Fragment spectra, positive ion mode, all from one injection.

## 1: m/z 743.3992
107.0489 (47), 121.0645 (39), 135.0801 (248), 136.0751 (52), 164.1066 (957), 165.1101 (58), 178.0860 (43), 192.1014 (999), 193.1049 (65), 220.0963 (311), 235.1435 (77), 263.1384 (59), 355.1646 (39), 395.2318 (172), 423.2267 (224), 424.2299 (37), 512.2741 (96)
Fragments: 220.0963 C12H14NO3+, 192.1014 C11H14NO2+, 164.1066 C10H14NO+, 135.0801 C9H11O+. Tentative composition C42H55N4O8+. Confidence 0.78. RT = 5.9 min

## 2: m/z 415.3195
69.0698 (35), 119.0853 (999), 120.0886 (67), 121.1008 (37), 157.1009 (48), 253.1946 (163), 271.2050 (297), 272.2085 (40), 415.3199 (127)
[M+H]+ of C27H42O3; best candidate, uncertain: diosgenin, CC1CCC2(OC1)OC1CC3C4CC=C5CC(O)CCC5(C)C4CCC3(C)C1C2C. Confidence 0.62. RT = 5.9 min.
Possible structures for C27H42O3 [M+H]+ (probability): diosgenin, CC1CCC2(OC1)OC1CC3C4CC=C5CC(O)CCC5(C)C4CCC3(C)C1C2C 0.62; CC1CCC2(OC1)OC1CC3C4CC(O)C5CC=CCC5(C)C4CCC3(C)C1C2C 0.09; CC1CCC2(OC1)OC1CC3C4CC=C5CC(O)CCC5(C)C4CCC3C1(C)C2C 0.06; CC1CCC2(OC1)OC1C(O)C3C4CCC5CC=CCC5(C)C4CCC3(C)C1C2C 0.04; not listed 0.19

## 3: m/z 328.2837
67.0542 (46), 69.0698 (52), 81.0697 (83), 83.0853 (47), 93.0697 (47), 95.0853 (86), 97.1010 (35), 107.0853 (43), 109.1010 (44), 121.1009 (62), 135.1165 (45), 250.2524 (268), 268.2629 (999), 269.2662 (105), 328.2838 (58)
Mass differences fit C2H4O2 to 268.2629. Fragments: 268.2629 C17H34NO+, 250.2524 C17H32N+, 95.0853 C7H11+, 81.0697 C6H9+. Likely formula C19H37NO3 ([M+H]+, ion C19H38NO3+). Confidence 0.82. RT = 5.8 min

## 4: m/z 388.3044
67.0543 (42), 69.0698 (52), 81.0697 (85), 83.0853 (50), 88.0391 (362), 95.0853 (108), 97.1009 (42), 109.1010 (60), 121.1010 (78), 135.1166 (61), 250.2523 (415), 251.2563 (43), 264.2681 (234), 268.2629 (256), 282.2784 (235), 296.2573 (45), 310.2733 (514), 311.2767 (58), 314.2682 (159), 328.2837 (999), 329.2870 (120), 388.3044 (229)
Mass differences fit C2H4O2 to 328.2837. Assigned ions: 328.2837 C19H38NO3+, 310.2733 C19H36NO2+, 250.2523 C17H32N+. Likely formula C21H41NO5 ([M+H]+, ion C21H42NO5+). Confidence 0.76. RT = 5.9 min

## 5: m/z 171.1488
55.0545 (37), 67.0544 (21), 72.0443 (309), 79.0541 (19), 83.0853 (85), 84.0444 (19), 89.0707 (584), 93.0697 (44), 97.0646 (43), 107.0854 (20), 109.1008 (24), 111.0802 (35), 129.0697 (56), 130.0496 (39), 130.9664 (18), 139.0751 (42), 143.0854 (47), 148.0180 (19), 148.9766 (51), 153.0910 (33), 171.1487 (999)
Likely formula C9H18N2O ([M+H]+, ion C9H19N2O+). A better scan would help confirm this. Confidence 0.84. RT = 6.2 min.
Possible structures for C9H18N2O [M+H]+ (probability): 3-Cyclohexyl-1,1-dimethylurea, CN(C)C(=O)NC1CCCCC1 0.19; 1-Cyclohexyl-3-ethylurea, CCNC(=O)NC1CCCCC1 0.05; not listed 0.76

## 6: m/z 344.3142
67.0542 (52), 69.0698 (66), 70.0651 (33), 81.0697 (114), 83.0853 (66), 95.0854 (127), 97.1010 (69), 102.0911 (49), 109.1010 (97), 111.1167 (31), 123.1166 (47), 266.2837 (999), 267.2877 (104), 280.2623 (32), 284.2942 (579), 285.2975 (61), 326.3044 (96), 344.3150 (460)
Mass differences fit C2H4O2 to 284.2942. Fragments: 284.2942 C18H38NO+, 266.2837 C18H36N+, 95.0854 C7H11+. Probably Cer 20:0;O2, C20H41NO3, as [M+H]+. Confidence 0.82. RT = 5.9 min

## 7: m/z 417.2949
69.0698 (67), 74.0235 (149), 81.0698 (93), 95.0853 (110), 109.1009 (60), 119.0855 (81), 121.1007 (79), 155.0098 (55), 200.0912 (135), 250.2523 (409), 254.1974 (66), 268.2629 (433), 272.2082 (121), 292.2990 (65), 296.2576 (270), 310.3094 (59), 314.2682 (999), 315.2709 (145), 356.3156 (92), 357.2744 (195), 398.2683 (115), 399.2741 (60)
Mass differences fit C2H4O2 to 357.2744. By mass alone: 119.0855 C9H11+, 109.1009 C8H13+, 95.0853 C7H11+, 81.0698 C6H9+, 74.0235 C2H4NO2+, 69.0698 C5H9+. Ranked ion formulas (unconfirmed): C21H41N2O6+ 0.42. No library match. RT = 6.2 min

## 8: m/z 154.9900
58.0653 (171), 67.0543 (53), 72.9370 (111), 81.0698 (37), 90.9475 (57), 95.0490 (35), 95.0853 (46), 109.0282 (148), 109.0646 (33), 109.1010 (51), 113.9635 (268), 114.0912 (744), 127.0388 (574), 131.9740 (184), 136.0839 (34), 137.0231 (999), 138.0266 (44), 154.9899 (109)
Likely iron adduct ion: FeC4H7N2O+. A better scan would help confirm this. Confidence 0.91. RT = 6.0 min

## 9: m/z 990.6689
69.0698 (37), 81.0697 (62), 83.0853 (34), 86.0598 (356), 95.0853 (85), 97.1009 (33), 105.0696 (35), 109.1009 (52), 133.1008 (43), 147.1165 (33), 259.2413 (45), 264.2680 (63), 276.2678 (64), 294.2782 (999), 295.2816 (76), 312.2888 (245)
By mass alone: 109.1009 C8H13+, 95.0853 C7H11+, 86.0598 C4H8NO+, 81.0697 C6H9+. No formula scored well. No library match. RT = 6.1 min

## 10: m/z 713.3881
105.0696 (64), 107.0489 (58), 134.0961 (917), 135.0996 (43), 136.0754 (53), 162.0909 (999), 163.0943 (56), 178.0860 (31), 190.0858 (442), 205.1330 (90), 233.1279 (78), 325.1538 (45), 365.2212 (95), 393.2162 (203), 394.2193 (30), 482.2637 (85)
Assigned ions: 393.2162 C24H29N2O3+, 365.2212 C23H29N2O2+, 205.1330 C12H17N2O+, 190.0858 C11H12NO2+, 162.0909 C10H12NO+, 134.0961 C9H12N+. Tentative composition C41H53N4O7+. Confidence 0.56. RT = 6.0 min

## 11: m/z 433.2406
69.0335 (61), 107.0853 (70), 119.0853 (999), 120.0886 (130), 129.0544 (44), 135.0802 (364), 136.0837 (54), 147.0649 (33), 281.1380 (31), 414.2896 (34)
The ion is C24H34NO6+. The selected precursor is its M+1 isotope peak. Confidence 0.96. RT = 6.0 min

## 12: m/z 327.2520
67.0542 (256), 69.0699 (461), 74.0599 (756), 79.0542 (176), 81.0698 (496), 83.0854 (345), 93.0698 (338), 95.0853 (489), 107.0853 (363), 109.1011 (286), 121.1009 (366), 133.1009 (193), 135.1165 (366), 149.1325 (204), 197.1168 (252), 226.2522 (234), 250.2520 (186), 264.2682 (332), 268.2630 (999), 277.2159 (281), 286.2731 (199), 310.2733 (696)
Fragments: 95.0853 C7H11+, 81.0698 C6H9+, 69.0699 C5H9+. The ion is C19H35O4+. Confidence 0.91. RT = 6.1 min.
Possible structures for C19H34O4 [M+H]+ (probability): Avocadyne Acetate, C#CCCCCCCCCCCCC(O)CC(O)COC(C)=O 0.12; not listed 0.88

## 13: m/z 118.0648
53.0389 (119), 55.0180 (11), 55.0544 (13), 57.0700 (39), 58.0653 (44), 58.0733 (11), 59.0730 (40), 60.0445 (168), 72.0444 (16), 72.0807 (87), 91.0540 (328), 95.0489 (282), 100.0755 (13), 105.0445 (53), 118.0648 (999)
Mass differences fit HCN to 91.0540. The ion is C8H8N+. A better scan would help confirm this. RT = 6.0 min

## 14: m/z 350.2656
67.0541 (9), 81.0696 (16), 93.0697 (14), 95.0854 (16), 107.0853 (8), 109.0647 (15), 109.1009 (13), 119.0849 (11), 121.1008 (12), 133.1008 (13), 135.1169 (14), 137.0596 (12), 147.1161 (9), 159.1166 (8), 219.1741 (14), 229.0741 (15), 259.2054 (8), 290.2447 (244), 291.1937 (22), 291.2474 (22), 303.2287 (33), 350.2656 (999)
Mass differences fit C2H4O2 to 290.2447. Main product ions: 303.2287 C18H32NaO2+, 290.2447 C17H33NNaO+, 95.0854 C7H11+, 81.0696 C6H9+. Tentative composition C19H37NNaO3+. Confidence 0.63. RT = 5.9 min

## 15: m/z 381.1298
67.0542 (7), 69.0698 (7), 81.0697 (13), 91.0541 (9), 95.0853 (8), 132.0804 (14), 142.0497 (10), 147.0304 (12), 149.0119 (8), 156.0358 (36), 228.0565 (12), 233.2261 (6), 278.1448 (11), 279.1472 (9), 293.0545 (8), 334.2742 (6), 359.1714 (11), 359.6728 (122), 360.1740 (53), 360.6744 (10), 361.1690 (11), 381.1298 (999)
Tentative composition C20H22NaO6+. A better scan would help confirm this. RT = 6.0 min

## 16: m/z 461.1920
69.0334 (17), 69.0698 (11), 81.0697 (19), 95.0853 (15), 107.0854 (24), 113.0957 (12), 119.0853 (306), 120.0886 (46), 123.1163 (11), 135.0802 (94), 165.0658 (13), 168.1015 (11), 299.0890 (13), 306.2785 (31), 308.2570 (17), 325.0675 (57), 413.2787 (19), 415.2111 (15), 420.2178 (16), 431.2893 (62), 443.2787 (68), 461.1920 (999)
Likely formula C26H30O6 ([M+Na]+, ion C26H30NaO6+). A better scan would help confirm this. Confidence 0.72. RT = 5.9 min

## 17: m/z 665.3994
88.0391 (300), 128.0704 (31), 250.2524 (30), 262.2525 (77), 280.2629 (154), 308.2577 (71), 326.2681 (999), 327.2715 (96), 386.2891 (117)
By mass alone: 88.0391 C3H6NO2+. Ranked ion formulas (unconfirmed): C35H57N2O10+ 0.38. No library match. RT = 6.2 min

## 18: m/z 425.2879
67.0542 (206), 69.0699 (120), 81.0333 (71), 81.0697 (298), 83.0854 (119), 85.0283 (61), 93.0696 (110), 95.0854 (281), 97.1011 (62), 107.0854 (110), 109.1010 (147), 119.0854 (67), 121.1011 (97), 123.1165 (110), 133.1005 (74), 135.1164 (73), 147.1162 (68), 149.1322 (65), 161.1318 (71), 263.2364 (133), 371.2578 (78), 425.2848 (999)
Mass differences fit C6H10O5 to 263.2364. Ranked ion formulas (unconfirmed): C24H41O6+ 0.68. Assuming C24H41O6+: assigned ions: 95.0854 C7H11+, 81.0697 C6H9+. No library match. RT = 6.0 min

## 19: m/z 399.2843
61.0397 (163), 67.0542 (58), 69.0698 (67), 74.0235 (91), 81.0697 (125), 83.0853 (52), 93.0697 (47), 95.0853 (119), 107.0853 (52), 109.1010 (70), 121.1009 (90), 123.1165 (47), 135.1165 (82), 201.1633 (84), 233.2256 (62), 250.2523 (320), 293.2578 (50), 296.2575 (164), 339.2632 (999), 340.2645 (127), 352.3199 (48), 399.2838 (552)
Mass differences fit C2H4O2 to 339.2632. Assigned ions: 339.2632 C19H35N2O3+, 296.2575 C18H34NO2+, 250.2523 C17H32N+, 81.0697 C6H9+. Tentative composition C21H39N2O5+. Confidence 0.63. RT = 5.8 min

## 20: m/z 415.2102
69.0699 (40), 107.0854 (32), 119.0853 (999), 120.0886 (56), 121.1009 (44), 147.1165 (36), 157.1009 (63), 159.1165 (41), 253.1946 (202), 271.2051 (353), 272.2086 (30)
Fragments: 271.2051 C19H27O+, 253.1946 C19H25+, 119.0853 C9H11+. Tentative composition C24H31O6+. Confidence 0.81. RT = 5.9 min

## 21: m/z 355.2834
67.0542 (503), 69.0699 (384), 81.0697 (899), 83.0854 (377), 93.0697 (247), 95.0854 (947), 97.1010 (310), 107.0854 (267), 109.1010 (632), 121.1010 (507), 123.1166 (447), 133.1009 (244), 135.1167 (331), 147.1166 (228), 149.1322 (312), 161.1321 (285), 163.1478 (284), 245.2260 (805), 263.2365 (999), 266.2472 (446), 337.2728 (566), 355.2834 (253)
Mass differences fit H2O to 337.2728. Assigned ions: 263.2365 C18H31O+, 245.2260 C18H29+, 95.0854 C7H11+, 81.0697 C6H9+. Likely formula C21H38O4 ([M+H]+, ion C21H39O4+). Confidence 0.97. RT = 6.2 min

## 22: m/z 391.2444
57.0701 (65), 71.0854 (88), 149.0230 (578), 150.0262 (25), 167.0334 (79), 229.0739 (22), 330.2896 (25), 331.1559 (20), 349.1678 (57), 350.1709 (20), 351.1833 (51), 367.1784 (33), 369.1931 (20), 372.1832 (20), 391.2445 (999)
Likely formula C21H36O5 ([M+Na]+, ion C21H36NaO5+). A better scan would help confirm this. Confidence 0.76. RT = 5.9 min

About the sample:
Source: Alternaria
Mass spectrometer: Q Exactive
Preparation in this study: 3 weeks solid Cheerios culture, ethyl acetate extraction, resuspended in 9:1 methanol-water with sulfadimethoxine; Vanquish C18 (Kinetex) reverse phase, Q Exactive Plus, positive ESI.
Extract: ethyl acetate
Method: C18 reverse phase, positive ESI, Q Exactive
Material: fungal culture extract
Time: 3 weeks
Dataset: Chemical and Genetic Fungal Diversity
